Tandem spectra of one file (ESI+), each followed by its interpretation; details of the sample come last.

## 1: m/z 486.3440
LARGE [over 33%] | 62.0603 [C2H8NO+], 324.2896 [C20H38NO2+], 390.0716, 446.1342
MEDIUM [8 to 33%] | 67.0544 [C5H7+], 69.0700 [C5H9+], 81.0700 [C6H9+], 95.0856 [C7H11+], 109.1012 [C8H13+], 190.0633 [C11H10O3+•], 267.1744 [C19H23O+], 307.2624 [C20H35O2+], 313.2158, 334.0093, 391.2626, 409.2733, 422.1598, 427.2845, 445.2950, 450.1543
SMALL [up to 8%] | 83.0856 [C6H11+], 84.0809 [C5H10N+], 85.0649 [C5H9O+], 93.0700 [C7H9+], 97.0648 [C6H9O+], 107.0856 [C8H11+], 121.1013, 123.1168 [C9H15+], 133.1014 [C10H13+], 154.0863 [C8H12NO2+], 285.1859, 295.2032, 325.2936, 446.2979, 468.3330 [C26H46NO6+], 469.2976
Interpretation: Tentative composition C26H48NO7+. tR 6.3 min.
Chance of each structure for C26H47NO7 [M+H]+: CCCCCC=CCC=CCCCCCCCC(=O)NCCOC1OC(CO)C(O)C(O)C1O (in silico) (0.07); CCCCCC=CCC=CCCCCCCCC(=O)N(CCO)C1OC(CO)C(O)C(O)C1O (in silico) (0.05); not listed (0.88)

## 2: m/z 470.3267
LARGE [over 33%] | 97.0648 [C6H9O+], 429.2995 [C27H41O4+]
MEDIUM [8 to 33%] | 109.0648 [C7H9O+], 173.1325 [C13H17+], 269.1900 [C19H25O+], 353.2473 [C24H33O2+], 430.3030
SMALL [up to 8%] | 85.0648, 113.0597, 161.1324, 393.2787 [C27H37O2+], 411.2893 [C27H39O3+]
Interpretation: Tentative composition C29H44NO4+. Another ion of the same compound would help confirm this. tR 6.3 min.

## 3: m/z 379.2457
LARGE [over 33%] | 379.2458 [precursor]
MEDIUM [8 to 33%] | 81.0700 [C6H9+], 109.1012 [C8H13+], 111.0441 [C6H7O2+], 157.0496 [C7H9O4+], 189.1639 [C14H21+], 240.9669
SMALL [up to 8%] | 67.0544 [C5H7+], 69.0700 [C5H9+], 83.0855 [C6H11+], 93.0700 [C7H9+], 95.0492 [C6H7O+], 95.0856 [C7H11+], 97.1012 [C7H13+], 105.0700 [C8H9+], 107.0855 [C8H11+], 119.0856 [C9H11+], 121.1012, 123.0441 [C7H7O2+], 123.1169 [C9H15+], 133.1013 [C10H13+], 135.1170 [C10H15+], 145.1012 [C11H13+], 147.1169 [C11H15+], 155.0701 [C8H11O3+], 159.1171 [C12H15+], 187.1483 [C14H19+], 191.1796 [C14H23+], 201.1638 [C15H21+], 226.9509, 258.9773, 281.9934, 311.2002, 319.2246 [C18H32NaO3+], 343.2271, 361.2398
Interpretation: Ion C20H36NaO5+, likely [M+Na]+ of C20H36O5; structure open. This scan alone may not settle the call. tR 6.3 min.

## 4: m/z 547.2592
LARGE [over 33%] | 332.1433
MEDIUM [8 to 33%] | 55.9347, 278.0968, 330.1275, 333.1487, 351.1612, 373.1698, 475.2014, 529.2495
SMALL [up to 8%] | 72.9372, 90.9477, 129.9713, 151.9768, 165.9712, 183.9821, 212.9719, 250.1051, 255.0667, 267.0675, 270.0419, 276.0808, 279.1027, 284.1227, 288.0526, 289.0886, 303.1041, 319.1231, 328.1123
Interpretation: Ranked ion formulas (unconfirmed): C35H35N2O4+ (81% of fragment height). Top candidate: [M+H]+ of C35H34N2O4. If C35H35N2O4+: assigned ions: 529.2495 C35H33N2O3+, 475.2014 C31H27N2O3+, 373.1698 C27H21N2+, 332.1433 C25H18N+, 330.1275 C25H16N+, 328.1123 C25H14N+, 319.1231 C23H15N2+, 278.0968 C21H12N+. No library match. tR 6.3 min.

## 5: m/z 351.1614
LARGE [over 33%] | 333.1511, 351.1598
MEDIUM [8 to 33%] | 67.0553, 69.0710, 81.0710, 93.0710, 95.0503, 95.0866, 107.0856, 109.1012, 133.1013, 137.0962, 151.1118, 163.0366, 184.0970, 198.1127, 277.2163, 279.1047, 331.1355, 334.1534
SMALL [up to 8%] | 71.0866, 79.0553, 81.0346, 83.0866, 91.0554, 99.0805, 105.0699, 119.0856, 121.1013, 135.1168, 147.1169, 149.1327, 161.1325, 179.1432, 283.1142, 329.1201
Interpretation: Mass differences fit H2O to 333.1511. Low-mass fragments fit 161.1325 C12H17+, 151.1118 C10H15O+, 149.1327 C11H17+, 147.1169 C11H15+, 137.0962 C9H13O+, 135.1168 C10H15+, 133.1013 C10H13+, 119.0856 C9H11+, 109.1012 C8H13+, 107.0856 C8H11+, 105.0699 C8H9+, 99.0805 C6H11O+. Formula: undetermined. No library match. tR 6.3 min.

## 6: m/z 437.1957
LARGE [over 33%] | 69.0700 [C5H9+], 107.0492 [C7H7O+], 437.1971 [precursor]
MEDIUM [8 to 33%] | 93.0700 [C7H9+], 107.0856 [C8H11+], 121.0649 [C8H9O+], 121.1013, 163.1118 [C11H15O+], 275.0914 [C15H15O5+]
SMALL [up to 8%] | 55.0182, 57.0702 [C4H9+], 67.0544, 70.0733, 79.0543 [C6H7+], 81.0700 [C6H9+], 83.0856, 95.0492 [C6H7O+], 95.0857 [C7H11+], 109.1013, 119.0856 [C9H11+], 135.1169 [C10H15+], 145.1014 [C11H13+], 365.1747 [C23H25O4+], 367.1903 [C23H27O4+], 419.2570
Interpretation: Tentative composition C26H29O6+. tR 6.3 min.

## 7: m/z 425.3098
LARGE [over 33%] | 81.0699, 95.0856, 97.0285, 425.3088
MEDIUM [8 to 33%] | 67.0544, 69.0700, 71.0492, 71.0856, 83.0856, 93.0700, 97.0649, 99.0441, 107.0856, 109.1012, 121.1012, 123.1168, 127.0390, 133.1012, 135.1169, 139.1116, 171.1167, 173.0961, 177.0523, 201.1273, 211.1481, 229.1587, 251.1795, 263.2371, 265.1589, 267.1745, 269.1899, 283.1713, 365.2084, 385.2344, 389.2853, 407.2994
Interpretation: Mass differences fit H2O to 407.2994. Ranked ion formulas (unconfirmed): C21H45O8+ (92% of fragment height). Top candidate: [M+H]+ of C21H44O8. If C21H45O8+: assigned ions: 407.2994 C21H43O7+, 263.2371 C18H31O+, 229.1587 C16H21O+, 211.1481 C16H19+, 201.1273 C14H17O+, 173.0961 C12H13O+, 171.1167 C13H15+, 139.1116 C9H15O+, 135.1169 C10H15+, 133.1012 C10H13+, 127.0390 C6H7O3+, 123.1168 C9H15+, 109.1012 C8H13+, 107.0856 C8H11+, 99.0441 C5H7O2+, 97.0649 C6H9O+, 97.0285 C5H5O2+, 95.0856 C7H11+, 93.0700 C7H9+, 83.0856 C6H11+, 81.0699 C6H9+, 71.0856 C5H11+, 71.0492 C4H7O+, 69.0700 C5H9+, 67.0544 C5H7+. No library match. tR 6.4 min.

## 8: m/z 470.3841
LARGE [over 33%] | 60.0446 [C2H6NO+], 216.1594 [C11H22NO3+], 429.2995, 470.3837 [precursor]
MEDIUM [8 to 33%] | 97.0648 [C6H9O+], 109.0648 [C7H9O+], 173.1324 [C13H17+], 198.1489 [C11H20NO2+], 215.1754, 269.1899, 280.2634 [C18H34NO+], 298.2739 [C18H36NO2+], 353.2472, 430.3030
SMALL [up to 8%] | 67.0544 [C5H7+], 69.0700 [C5H9+], 81.0699 [C6H9+], 83.0855, 85.0648, 95.0855 [C7H11+], 107.0854, 109.1012 [C8H13+], 113.0596, 121.1012, 161.1323, 203.1068 [C13H15O2+], 393.2787, 411.2892, 452.3730, 453.3092
Interpretation: Tentative composition C27H52NO5+. This scan alone may not settle the call. tR 6.4 min.

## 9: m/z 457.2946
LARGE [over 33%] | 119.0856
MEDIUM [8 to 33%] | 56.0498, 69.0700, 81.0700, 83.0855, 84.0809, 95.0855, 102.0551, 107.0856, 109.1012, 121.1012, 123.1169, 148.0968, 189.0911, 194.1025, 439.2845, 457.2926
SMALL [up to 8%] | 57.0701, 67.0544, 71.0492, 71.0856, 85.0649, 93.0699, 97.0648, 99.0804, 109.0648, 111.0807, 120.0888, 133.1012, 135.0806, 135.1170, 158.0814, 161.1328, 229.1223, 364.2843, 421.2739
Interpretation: Mass differences fit H2O to 439.2845. Low-mass fragments fit 158.0814 C7H12NO3+, 148.0968 C6H14NO3+, 135.1170 C10H15+, 133.1012 C10H13+, 123.1169 C9H15+, 119.0856 C9H11+, 111.0807 C7H11O+, 109.1012 C8H13+, 109.0648 C7H9O+, 107.0856 C8H11+, 102.0551 C4H8NO2+, 99.0804 C6H11O+, 97.0648 C6H9O+, 95.0855 C7H11+, 93.0699 C7H9+, 85.0649 C5H9O+, 84.0809 C5H10N+, 83.0855 C6H11+, 81.0700 C6H9+, 71.0856 C5H11+, 71.0492 C4H7O+, 69.0700 C5H9+, 67.0544 C5H7+, 56.0498 C3H6N+. Formula: undetermined. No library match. tR 6.4 min.

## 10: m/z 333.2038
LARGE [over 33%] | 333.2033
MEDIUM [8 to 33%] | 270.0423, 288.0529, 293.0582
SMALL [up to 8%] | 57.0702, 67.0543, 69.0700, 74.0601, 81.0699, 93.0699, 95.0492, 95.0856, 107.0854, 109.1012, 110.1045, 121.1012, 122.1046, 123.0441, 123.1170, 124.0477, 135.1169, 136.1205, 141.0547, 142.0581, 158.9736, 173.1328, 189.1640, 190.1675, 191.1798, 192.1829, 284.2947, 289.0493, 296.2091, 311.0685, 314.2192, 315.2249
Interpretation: Tentative composition C18H30NaO4+. This scan alone may not settle the call. tR 6.4 min.

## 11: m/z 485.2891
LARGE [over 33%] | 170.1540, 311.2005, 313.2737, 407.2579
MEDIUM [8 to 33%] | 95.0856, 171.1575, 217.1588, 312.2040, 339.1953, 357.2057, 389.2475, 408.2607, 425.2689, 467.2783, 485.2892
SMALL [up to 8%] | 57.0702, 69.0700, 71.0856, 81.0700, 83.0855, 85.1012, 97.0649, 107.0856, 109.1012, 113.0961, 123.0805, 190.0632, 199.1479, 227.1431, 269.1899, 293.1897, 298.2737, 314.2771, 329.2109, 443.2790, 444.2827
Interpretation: Tentative composition C22H46O9P+. This scan alone may not settle the call. tR 6.4 min.

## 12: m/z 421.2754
LARGE [over 33%] | 110.0713, 421.2736 [precursor]
MEDIUM [8 to 33%] | 81.0699 [C6H9+], 93.0699 [C7H9+], 95.0855 [C7H11+], 99.0804 [C6H11O+], 107.0855 [C8H11+], 109.1012 [C8H13+], 111.0806 [C7H11O+], 121.1012, 139.1118 [C9H15O+], 147.1168 [C11H15+], 156.0768, 187.0754 [C12H11O2+], 189.0910 [C12H13O2+], 229.1223 [C15H17O2+], 281.1538 [C19H21O2+], 309.1847 [C21H25O2+], 323.2001 [C22H27O2+], 403.2626 [C28H35O2+]
SMALL [up to 8%] | 69.0700 [C5H9+], 97.0648 [C6H9O+], 105.0700 [C8H9+], 119.0855 [C9H11+], 123.1168 [C9H15+], 125.0960 [C8H13O+], 133.1011 [C10H13+], 135.1169 [C10H15+], 145.1011 [C11H13+], 161.1323 [C12H17+], 173.0962 [C12H13O+], 191.1431 [C13H19O+], 231.1379 [C15H19O2+], 267.1745 [C19H23O+], 269.1540 [C18H21O2+], 311.2009 [C21H27O2+]
Interpretation: Ion formula C28H37O3+; adduct and structure open. This scan alone may not settle the call. tR 6.4 min.

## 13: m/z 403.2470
LARGE [over 33%] | 95.0492 [C6H7O+], 109.1012 [C8H13+], 123.0441 [C7H7O2+], 147.1168 [C11H15+], 155.0703 [C8H11O3+], 187.1482 [C14H19+], 189.1637 [C14H21+], 343.2265 [C22H31O3+]
MEDIUM [8 to 33%] | 67.0544 [C5H7+], 69.0700 [C5H9+], 81.0699 [C6H9+], 93.0699 [C7H9+], 95.0856 [C7H11+], 105.0700 [C8H9+], 107.0856 [C8H11+], 119.0856 [C9H11+], 121.1012, 125.0598 [C7H9O2+], 133.1013 [C10H13+], 145.1012 [C11H13+], 157.1012 [C12H13+], 159.1169 [C12H15+], 175.1116 [C12H15O+], 185.0963 [C13H13O+], 188.1557 [C14H20+•], 201.1635 [C15H21+], 203.1066 [C13H15O2+], 227.1432 [C16H19O+], 235.1324 [C14H19O3+], 237.1276, 255.1379 [C17H19O2+], 261.1482 [C16H21O3+], 287.1637 [C18H23O3+], 293.1898 [C21H25O+], 311.2008 [C21H27O2+], 325.2165 [C22H29O2+]
Interpretation: Ion C24H35O5+, likely [M+H]+ of C24H34O5; structure open. Likely class: Prenol lipids. tR 6.4 min.

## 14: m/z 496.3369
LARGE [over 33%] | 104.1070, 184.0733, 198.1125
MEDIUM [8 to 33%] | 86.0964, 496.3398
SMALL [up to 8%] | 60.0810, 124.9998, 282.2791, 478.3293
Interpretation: Low-mass fragments fit 104.1070 C5H14NO+, 86.0964 C5H12N+. Formula: undetermined. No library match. tR 6.4 min.

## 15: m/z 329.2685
LARGE [over 33%] | 67.0544 [C5H7+], 81.0699 [C6H9+], 95.0855 [C7H11+], 109.1012 [C8H13+], 279.2318 [C18H31O2+]
MEDIUM [8 to 33%] | 55.0545 [C4H7+], 69.0700 [C5H9+], 71.0856 [C5H11+], 74.0601, 83.0855 [C6H11+], 85.0648 [C5H9O+], 85.1012 [C6H13+], 93.0699 [C7H9+], 95.0492 [C6H7O+], 99.0804 [C6H11O+], 105.0699 [C8H9+], 107.0855 [C8H11+], 113.0961 [C7H13O+], 119.0856 [C9H11+], 121.1012, 123.0440 [C7H7O2+], 123.1168 [C9H15+], 133.1012 [C10H13+], 135.1168 [C10H15+], 137.1326 [C10H17+], 141.0547 [C7H9O3+], 145.1013 [C11H13+], 147.1167 [C11H15+], 149.1324 [C11H17+], 173.1322 [C13H17+], 187.1326 [C10H19O3+], 187.1483, 189.1638, 190.0629, 247.1326, 311.2007
Interpretation: Tentatively the lipid FA 19:1;O2 (C19H36O4, [M+H]+). tR 6.5 min.

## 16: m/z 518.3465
LARGE [over 33%] | 220.0944 [C10H15NNaO3+], 321.2398 [C18H34NaO3+], 518.3455 [precursor]
MEDIUM [8 to 33%] | 104.1070 [C5H14NO+]
SMALL [up to 8%] | 146.9818, 221.0978, 237.0135, 322.2433, 459.2484
Interpretation: Tentative composition C28H49NNaO6+. tR 6.5 min.

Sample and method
Source: Alternaria
Instrument: Q Exactive
Extract: ethyl acetate
Time: 3 weeks
Method: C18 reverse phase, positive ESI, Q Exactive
Material: fungal culture extract
Study: Chemical and Genetic Fungal Diversity
